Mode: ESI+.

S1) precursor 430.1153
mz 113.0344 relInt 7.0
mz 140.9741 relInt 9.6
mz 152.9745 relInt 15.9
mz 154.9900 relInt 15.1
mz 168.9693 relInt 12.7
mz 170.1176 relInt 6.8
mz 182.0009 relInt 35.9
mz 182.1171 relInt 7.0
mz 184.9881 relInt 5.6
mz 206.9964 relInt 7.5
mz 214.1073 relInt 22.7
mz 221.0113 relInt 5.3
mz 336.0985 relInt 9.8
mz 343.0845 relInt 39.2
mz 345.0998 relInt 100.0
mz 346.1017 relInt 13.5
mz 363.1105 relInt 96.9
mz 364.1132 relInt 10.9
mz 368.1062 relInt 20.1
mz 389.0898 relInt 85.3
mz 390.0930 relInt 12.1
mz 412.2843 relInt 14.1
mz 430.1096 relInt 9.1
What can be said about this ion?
Low-mass fragments fit 170.1176 C9H16NO2+, 113.0344 C4H5N2O2+. Observed at 98 s.

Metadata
Sample origin: Alternaria
Acquired on: Q Exactive
Sample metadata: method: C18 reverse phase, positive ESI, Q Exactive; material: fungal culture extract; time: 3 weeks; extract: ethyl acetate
Data set: Chemical and Genetic Fungal Diversity
Accession: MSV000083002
